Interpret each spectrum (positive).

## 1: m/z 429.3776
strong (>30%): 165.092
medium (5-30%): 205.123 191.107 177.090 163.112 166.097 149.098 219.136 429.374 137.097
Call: C29H49O2+; most likely C29H48O2 as [M+H]+. No structure assigned. Likely class: Prenol lipids. Estimated probability 0.72. Elutes at 927 s.
Chance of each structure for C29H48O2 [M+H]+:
0.30 C=C(C)CCCC(C)CCCC(C)CCCC1(C)CCc2c(C)c(O)c(C)c(C)c2O1
0.03 C=C(C)C(CCC(C)CCCC(C)C)CCC1(C)CCc2c(C)c(O)c(C)c(C)c2O1
0.67 something else
Fragment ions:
429.374 = C29H49O2+ (precursor)
219.136 = C14H19O2+
205.123 = C13H17O2+
191.107 = C12H15O2+
177.090 = C11H13O2+
165.092 = C10H13O2+
163.112 = C11H15O+
137.097 = C9H13O+

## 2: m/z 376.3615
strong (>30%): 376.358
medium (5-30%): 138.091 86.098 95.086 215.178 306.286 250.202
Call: Tentative composition C25H46NO+. This scan alone may not settle the call. Estimated probability 0.76. Elutes at 891 s.
Fragment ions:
376.358 = C25H46NO+ (precursor)
138.091 = C8H12NO+
95.086 = C7H11+
86.098 = C5H12N+

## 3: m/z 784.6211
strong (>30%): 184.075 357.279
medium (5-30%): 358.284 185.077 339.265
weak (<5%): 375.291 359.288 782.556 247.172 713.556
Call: Tentative composition C45H87NO7P+. Estimated probability 0.65. Elutes at 797 s.
Fragment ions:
357.279 = C24H37O2+

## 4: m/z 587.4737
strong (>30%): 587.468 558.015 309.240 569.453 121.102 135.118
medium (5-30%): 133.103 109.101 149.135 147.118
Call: Composition C37H63O5+; not identified further. Likely class: Glycerolipids. Estimated probability 0.98. Elutes at 871 s.
Fragment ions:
587.468 = C37H63O5+ (precursor)
569.453 = C37H61O4+ (H2O lost)
309.240 = C19H33O3+
147.118 = C11H15+
135.118 = C10H15+
121.102 = C9H13+
109.101 = C8H13+

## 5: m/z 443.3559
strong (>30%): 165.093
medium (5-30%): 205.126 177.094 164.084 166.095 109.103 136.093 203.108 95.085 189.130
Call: Tentative composition C29H47O3+. This scan alone may not settle the call. Estimated probability 0.88. Elutes at 808 s.
Chance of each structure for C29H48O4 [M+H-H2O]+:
0.10 13'-carboxy-alpha-tocopherol, Cc1c(C)c2c(c(C)c1O)CCC(C)(CCCC(C)CCCC(C)CCCC(C)C(=O)O)O2
0.90 something else
Fragment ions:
203.108 = C13H15O2+
165.093 = C10H13O2+
109.103 = C8H13+
95.085 = C7H11+

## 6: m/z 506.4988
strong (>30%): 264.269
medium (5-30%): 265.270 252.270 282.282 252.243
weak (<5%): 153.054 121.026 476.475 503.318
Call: Tentatively the lipid Cer 33:1;O2 (C33H65NO3, [M+H-H2O]+). Estimated probability 0.56. Elutes at 978 s.
Fragment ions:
282.282 = C18H36NO+
264.269 = C18H34N+
252.270 = C17H34N+

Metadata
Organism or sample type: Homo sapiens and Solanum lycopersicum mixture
Mass spectrometer: maXis
Run details: material: mixture of human serum (NIST SRM 1950), human fecal extracts and tomato seedling extract; extract: 70/30 methanol/water, SPE Oasis HLB; serum percent: 0
Project: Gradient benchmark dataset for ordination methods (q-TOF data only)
